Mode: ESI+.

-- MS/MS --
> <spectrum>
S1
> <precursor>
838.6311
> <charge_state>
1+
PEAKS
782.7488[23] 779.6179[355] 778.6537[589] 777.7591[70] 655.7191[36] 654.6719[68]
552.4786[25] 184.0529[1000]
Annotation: Tentative composition C48H89NO8P+. A better scan would help confirm this. RT = 22.2 min

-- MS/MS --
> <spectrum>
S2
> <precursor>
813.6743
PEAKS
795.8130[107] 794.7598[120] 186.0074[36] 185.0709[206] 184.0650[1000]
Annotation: Tentative composition C47H92N2O6P+. The selected precursor is its M+2 isotope peak. RT = 22.3 min

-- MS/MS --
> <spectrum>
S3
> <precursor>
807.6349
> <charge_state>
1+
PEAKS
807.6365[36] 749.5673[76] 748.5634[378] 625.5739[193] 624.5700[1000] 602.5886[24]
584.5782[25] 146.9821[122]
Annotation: Losses from the precursor: C3H9N to 748.5634. A weak lead: SM 40:2;O2, C45H89N2O6P, [M+Na]+. RT = 22.3 min

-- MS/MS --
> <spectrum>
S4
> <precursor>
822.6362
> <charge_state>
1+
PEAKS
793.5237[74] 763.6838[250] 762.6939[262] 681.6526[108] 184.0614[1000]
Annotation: C48H89NO7P+; most likely C48H88NO7P as [M+H]+. No structure assigned. A better scan would help confirm this. RT = 22.3 min

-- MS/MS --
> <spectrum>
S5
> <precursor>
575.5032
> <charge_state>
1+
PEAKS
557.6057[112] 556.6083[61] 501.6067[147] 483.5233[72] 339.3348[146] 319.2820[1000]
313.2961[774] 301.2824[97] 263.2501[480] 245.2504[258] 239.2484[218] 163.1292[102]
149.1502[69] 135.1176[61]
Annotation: Composition C37H67O4+; not identified further. A better scan would help confirm this. RT = 22.4 min

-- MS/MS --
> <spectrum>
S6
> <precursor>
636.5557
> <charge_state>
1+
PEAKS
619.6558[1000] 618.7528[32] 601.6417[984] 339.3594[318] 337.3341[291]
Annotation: Composition C39H74NO5+; not identified further. A better scan would help confirm this. Much of the strong signal is not assigned to this ion. RT = 22.5 min

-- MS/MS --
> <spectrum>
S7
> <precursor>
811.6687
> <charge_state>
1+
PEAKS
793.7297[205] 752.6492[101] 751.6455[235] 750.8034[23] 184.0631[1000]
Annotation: C47H92N2O6P+; most likely C47H91N2O6P as [M+H]+. No structure assigned. A better scan would help confirm this. RT = 22.5 min

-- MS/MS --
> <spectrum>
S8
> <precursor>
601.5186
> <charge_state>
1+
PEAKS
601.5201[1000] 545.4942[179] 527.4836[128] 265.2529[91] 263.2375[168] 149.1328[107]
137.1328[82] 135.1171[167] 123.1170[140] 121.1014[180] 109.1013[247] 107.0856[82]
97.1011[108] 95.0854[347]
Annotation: Tentative composition C39H69O4+. RT = 22.5 min

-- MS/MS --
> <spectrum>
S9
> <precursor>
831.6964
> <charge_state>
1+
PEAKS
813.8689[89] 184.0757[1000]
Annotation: A weak lead: SM 42:1;O3, C47H95N2O7P, [M+H]+. RT = 22.5 min

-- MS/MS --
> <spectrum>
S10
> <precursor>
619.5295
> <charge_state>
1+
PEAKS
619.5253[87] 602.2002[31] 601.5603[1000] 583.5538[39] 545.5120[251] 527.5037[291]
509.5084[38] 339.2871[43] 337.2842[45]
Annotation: Tentative composition C39H71O5+. A better scan would help confirm this. Much of the strong signal is not assigned to this ion. RT = 22.5 min

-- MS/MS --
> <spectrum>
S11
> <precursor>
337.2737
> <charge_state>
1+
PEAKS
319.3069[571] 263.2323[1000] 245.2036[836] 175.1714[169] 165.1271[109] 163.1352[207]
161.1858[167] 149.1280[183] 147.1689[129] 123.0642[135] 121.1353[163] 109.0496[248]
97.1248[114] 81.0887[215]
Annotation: Tentative composition C21H37O3+. RT = 22.5 min

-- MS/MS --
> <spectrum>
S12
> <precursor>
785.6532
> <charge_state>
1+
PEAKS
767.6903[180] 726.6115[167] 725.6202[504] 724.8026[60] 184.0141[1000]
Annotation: Likely the lipid SM 40:2;O2 (C45H89N2O6P, [M+H]+). RT = 22.6 min

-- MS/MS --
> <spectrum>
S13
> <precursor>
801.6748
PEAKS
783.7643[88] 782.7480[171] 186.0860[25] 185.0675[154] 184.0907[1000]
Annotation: Tentative composition C46H92N2O6P+. The selected precursor is its M+2 isotope peak. RT = 22.6 min

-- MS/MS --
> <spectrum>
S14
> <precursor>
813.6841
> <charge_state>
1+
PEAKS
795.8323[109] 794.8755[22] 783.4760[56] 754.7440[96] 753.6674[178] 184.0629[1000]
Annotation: Likely the lipid SM 42:2;O2 (C47H93N2O6P, [M+H]+). RT = 22.6 min

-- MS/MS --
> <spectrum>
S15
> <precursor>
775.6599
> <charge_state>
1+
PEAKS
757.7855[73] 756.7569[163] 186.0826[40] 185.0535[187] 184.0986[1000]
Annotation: Tentative composition C44H90N2O6P+. The selected precursor is its M+2 isotope peak. RT = 22.7 min

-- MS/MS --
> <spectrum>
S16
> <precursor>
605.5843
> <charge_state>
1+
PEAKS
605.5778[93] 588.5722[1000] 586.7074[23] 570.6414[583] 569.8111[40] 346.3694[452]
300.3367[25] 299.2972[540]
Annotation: Reads as inorganic or metal-containing ion. RT = 22.7 min

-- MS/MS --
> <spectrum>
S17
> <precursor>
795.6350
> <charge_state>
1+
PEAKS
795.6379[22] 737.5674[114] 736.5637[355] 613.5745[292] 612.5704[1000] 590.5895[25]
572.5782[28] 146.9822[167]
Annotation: Losses from the precursor: C3H9N to 736.5637. C44H89N2NaO6P+; most likely C44H89N2O6P as [M+Na]+. No structure assigned. Likely class: Sphingolipids. RT = 22.7 min

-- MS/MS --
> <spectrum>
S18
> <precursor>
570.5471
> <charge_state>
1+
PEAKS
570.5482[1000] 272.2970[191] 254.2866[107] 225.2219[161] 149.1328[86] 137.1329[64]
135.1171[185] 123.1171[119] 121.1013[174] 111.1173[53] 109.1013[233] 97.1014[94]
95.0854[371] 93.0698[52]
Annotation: Tentative composition C35H72NO4+. A better scan would help confirm this. RT = 22.7 min

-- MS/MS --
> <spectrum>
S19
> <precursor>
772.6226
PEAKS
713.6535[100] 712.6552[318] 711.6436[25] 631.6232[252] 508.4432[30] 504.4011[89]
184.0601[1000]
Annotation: Likely the lipid PC O-36:2 (C44H86NO7P, [M+H]+). A better scan would help confirm this. RT = 22.7 min

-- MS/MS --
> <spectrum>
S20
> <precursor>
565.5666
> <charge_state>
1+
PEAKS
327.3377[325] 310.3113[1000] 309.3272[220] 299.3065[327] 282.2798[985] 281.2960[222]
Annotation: Likely N-[2-(hexadecanoylamino)ethyl]octadecanamide, CCCCCCCCCCCCCCCCCC(=O)NCCNC(=O)CCCCCCCCCCCCCCC or a close isomer (C36H72N2O2, [M+H]+). Likely class: Fatty Acyls. RT = 22.8 min.
Structure candidates for C36H72N2O2 [M+H]+, most likely first: N-[2-(hexadecanoylamino)ethyl]octadecanamide, CCCCCCCCCCCCCCCCCC(=O)NCCNC(=O)CCCCCCCCCCCCCCC 73%; other 27%

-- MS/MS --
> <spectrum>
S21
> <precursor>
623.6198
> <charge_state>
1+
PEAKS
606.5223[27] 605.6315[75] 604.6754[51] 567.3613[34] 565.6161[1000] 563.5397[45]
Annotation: Reads as inorganic or metal-containing ion. A better scan would help confirm this. RT = 22.8 min

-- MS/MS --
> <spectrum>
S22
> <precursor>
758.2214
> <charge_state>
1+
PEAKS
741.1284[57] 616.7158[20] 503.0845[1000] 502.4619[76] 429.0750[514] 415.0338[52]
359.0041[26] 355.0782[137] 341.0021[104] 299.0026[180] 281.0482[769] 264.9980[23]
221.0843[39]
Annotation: Reads as siloxane background ion. RT = 22.9 min

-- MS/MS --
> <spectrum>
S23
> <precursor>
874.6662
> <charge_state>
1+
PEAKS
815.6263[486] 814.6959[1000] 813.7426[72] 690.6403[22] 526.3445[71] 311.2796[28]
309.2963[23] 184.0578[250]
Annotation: Tentative composition C52H93NO7P+. A better scan would help confirm this. RT = 22.9 min

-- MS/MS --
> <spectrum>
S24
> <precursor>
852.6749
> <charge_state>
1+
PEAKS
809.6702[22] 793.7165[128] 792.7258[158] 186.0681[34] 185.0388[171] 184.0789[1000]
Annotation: Composition C50H93NO7P+; not identified further. The selected precursor is its M+2 isotope peak. RT = 22.9 min

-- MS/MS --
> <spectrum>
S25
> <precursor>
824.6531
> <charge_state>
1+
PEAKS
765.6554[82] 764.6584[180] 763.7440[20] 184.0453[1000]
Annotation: Tentative composition C48H91NO7P+. A better scan would help confirm this. RT = 22.9 min

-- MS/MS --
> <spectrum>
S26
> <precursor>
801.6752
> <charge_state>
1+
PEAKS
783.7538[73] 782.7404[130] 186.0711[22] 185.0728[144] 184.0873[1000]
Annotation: Tentative composition C46H92N2O6P+. The selected precursor is its M+2 isotope peak. RT = 23.0 min

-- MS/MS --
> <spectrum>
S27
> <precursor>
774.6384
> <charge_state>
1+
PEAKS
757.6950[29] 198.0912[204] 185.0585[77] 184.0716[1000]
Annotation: Tentative composition C44H89NO7P+. RT = 23.0 min

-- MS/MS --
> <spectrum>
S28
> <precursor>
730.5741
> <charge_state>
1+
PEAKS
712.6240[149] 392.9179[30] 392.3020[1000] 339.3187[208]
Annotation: Composition C41H81NO7P+; not identified further. RT = 23.0 min

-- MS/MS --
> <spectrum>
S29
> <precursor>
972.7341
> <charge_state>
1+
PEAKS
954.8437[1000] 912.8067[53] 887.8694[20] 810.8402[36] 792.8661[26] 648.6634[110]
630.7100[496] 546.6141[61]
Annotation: Tentative composition C54H102NO13+. A better scan would help confirm this. Much of the strong signal is not assigned to this ion. RT = 23.0 min

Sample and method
MS platform: LTQ Velos ETD
Run type: pooled QC
Method: LC-MS/MS lipidomics positive mode
Data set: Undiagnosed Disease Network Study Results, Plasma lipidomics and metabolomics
